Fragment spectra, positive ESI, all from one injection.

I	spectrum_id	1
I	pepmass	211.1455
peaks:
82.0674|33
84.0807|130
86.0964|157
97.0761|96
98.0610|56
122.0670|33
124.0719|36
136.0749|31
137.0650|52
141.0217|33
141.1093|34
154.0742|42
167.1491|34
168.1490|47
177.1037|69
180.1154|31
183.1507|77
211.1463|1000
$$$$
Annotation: Precursor loses CO to 183.1507. By mass alone: 97.0761 C5H9N2+, 86.0964 C5H12N+, 84.0807 C5H10N+. Often a marker: 86.0964 (leucine or isoleucine immonium), 84.0807 (lysine or pipecolate immonium); isomers are possible. Ranked ion formulas (unconfirmed): C11H19N2O2+, score 0.59. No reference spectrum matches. Eluted at 0.8 min.

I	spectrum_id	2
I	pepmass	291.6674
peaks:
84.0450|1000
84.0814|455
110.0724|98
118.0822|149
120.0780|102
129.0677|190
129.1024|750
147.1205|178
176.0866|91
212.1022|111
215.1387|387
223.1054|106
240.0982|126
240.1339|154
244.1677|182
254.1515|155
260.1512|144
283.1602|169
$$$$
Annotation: By mass alone: 84.0814 C5H10N+, 84.0450 C4H6NO+. Often a marker: 84.0814 (lysine or pipecolate immonium), 84.0450 (glutamate or glutamine fragment); isomers are possible. No confident formula. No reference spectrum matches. Eluted at 0.8 min.

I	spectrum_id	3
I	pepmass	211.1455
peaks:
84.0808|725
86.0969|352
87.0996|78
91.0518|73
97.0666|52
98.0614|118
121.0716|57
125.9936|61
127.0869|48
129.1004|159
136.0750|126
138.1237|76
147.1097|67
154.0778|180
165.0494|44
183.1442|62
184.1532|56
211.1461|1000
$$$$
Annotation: By mass alone: 98.0614 C5H8NO+, 86.0969 C5H12N+, 84.0808 C5H10N+. Often a marker: 86.0969 (leucine or isoleucine immonium), 84.0808 (lysine or pipecolate immonium); isomers are possible. Ranked ion formulas (unconfirmed): C11H19N2O2+, score 0.63. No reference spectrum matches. Eluted at 0.8 min.

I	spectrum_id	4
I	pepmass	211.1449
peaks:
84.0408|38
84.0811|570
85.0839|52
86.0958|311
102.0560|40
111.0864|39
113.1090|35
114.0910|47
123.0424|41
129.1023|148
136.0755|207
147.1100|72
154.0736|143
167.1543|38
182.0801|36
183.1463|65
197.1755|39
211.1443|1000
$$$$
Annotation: Tentative composition C11H19N2O2+. This scan alone may not settle the call. Eluted at 0.8 min.

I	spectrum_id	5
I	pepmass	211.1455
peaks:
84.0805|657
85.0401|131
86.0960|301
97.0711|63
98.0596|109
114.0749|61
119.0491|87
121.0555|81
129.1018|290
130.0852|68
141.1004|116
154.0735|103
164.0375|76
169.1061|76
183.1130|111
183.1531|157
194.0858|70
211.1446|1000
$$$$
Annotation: Precursor loses C2H4 to 183.1130. Tentative composition C11H19N2O2+. This scan alone may not settle the call. Eluted at 0.9 min.

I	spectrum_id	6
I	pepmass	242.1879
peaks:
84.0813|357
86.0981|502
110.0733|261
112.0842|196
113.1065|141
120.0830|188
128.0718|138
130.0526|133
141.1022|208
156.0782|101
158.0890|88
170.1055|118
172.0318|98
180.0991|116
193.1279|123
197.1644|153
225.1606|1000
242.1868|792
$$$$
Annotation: Precursor loses NH3 to 225.1606, CH3NO to 197.1644. Likely formula C12H23N3O2 ([M+H]+, ion C12H24N3O2+). This scan alone may not settle the call. Eluted at 0.9 min.

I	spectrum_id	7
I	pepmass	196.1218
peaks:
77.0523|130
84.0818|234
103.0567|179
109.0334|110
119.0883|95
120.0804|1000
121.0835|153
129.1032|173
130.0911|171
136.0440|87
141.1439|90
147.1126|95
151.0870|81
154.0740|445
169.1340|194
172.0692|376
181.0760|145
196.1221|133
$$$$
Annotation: Precursor loses C3H6 to 154.0740. By mass alone: 129.1032 C6H13N2O+. No confident formula. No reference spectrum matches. Eluted at 0.9 min.

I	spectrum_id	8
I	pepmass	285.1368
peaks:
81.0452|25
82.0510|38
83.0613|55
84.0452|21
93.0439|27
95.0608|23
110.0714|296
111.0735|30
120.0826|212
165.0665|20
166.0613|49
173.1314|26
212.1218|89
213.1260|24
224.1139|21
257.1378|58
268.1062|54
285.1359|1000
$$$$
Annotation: [M+H]+ of C15H16N4O2; a weak lead is CYCLO(-HIS-PHE), O=C1NC(Cc2cnc[nH]2)C(=O)NC1Cc1ccccc1 or something close to it. Likely class: Carboxylic acids and derivatives. Eluted at 0.9 min.
Ranked candidates: CYCLO(-HIS-PHE), O=C1NC(Cc2cnc[nH]2)C(=O)NC1Cc1ccccc1 as [M+H]+ 0.68 | Phe-his, NC(Cc1ccccc1)C(=O)NC(Cc1cnc[nH]1)C(=O)O as [M+H-H2O]+ 0.09 | not listed 0.23

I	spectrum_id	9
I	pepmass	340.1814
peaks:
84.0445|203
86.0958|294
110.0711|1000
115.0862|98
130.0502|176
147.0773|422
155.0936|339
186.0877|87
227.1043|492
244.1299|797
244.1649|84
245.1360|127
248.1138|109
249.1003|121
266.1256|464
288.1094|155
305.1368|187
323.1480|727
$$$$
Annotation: By mass alone: 115.0862 C5H11N2O+, 86.0958 C5H12N+, 84.0445 C4H6NO+. Often a marker: 86.0958 (leucine or isoleucine immonium), 84.0445 (glutamate or glutamine fragment); isomers are possible. No confident formula. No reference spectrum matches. Eluted at 0.9 min.

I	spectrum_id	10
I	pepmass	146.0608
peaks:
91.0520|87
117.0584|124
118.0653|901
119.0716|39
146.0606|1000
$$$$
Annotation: Precursor loses CO to 118.0653. Ion formula C9H8NO+; adduct and structure open. This scan alone may not settle the call. Eluted at 0.9 min.

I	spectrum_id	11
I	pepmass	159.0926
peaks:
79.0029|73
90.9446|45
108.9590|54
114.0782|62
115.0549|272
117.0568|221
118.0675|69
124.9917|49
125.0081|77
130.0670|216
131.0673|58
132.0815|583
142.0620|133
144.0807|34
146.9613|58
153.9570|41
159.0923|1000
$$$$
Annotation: Precursor loses HCN to 132.0815. Likely formula C10H10N2 ([M+H]+, ion C10H11N2+). This scan alone may not settle the call. Eluted at 0.9 min.
Ranked candidates for C10H10N2 [M+H]+: 1,2,3,4-tetrahydropyrrolo[2,3-b]indole, c1ccc2c3c([nH]c2c1)NCC3 0.13 | not listed 0.87

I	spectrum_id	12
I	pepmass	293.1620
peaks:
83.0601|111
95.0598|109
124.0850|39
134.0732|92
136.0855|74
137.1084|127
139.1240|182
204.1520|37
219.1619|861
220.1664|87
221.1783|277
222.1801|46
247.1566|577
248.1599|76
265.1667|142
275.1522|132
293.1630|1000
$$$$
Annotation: Precursor loses H2O to 275.1522, CO to 265.1667, CH2O2 to 247.1566, C2H2O3 to 219.1619. Ion formula C14H21N4O3+; adduct and structure open. Likely class: Carboxylic acids and derivatives. Eluted at 0.9 min.
Ranked candidates for C14H20N4O3 [M+H]+: CC(C)CC1NC=CN(C(Cc2cnc[nH]2)C(=O)O)C1=O (in silico) 0.10 | not listed 0.90

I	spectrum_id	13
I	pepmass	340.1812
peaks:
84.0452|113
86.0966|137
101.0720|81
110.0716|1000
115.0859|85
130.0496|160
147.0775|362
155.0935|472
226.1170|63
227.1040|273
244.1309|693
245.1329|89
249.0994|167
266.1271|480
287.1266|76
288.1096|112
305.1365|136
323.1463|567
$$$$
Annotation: By mass alone: 115.0859 C5H11N2O+, 86.0966 C5H12N+, 84.0452 C4H6NO+. No confident formula. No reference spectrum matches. Eluted at 0.9 min.

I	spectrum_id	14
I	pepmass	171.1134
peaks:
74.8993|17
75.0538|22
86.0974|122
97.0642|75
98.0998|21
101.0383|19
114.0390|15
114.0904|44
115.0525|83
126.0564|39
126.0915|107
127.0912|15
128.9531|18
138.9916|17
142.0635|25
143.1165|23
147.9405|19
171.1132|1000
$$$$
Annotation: Precursor loses CH3NO to 126.0915, C2H7N to 126.0564. Likely formula C8H14N2O2 ([M+H]+, ion C8H15N2O2+). Likely class: Carboxylic acids and derivatives. This scan alone may not settle the call. Eluted at 1.0 min.
Ranked candidates for C8H14N2O2 [M+H]+: CCC(C)C1NC(=O)CNC1=O 0.18 | 3-(2-methylpropyl)piperazine-2,5-dione, CC(C)CC1NC(=O)CNC1=O 0.08 | 3,3-diethylpiperazine-2,5-dione, CCC1(CC)NC(=O)CNC1=O 0.05 | not listed 0.69

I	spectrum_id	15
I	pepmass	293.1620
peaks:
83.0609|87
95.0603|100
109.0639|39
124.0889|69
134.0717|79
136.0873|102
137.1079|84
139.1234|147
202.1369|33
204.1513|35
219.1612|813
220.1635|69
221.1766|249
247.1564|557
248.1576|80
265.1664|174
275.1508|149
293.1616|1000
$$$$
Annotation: Precursor loses H2O to 275.1508, CO to 265.1664, CH2O2 to 247.1564, C2H2O3 to 219.1612. Ion formula C14H21N4O3+; adduct and structure open. Likely class: Carboxylic acids and derivatives. Eluted at 1.0 min.
Ranked candidates for C14H20N4O3 [M+H]+: CC(C)CC1NC=CN(C(Cc2cnc[nH]2)C(=O)O)C1=O (in silico) 0.10 | not listed 0.90

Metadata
Species named by the depositors: Escherichia coli
Mass spectrometer: maXis 4G
Preparation in this study: Culture supernatants from TSB overnight cultures at 37 C, solid-phase extraction (Oasis HLB, methanol elution); reverse-phase C18 UHPLC, positive-mode qTOF MS/MS (Bruker), 13 min gradient.
This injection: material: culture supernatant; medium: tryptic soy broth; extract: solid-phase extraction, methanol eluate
Study: AMG Bloom Attack
Repository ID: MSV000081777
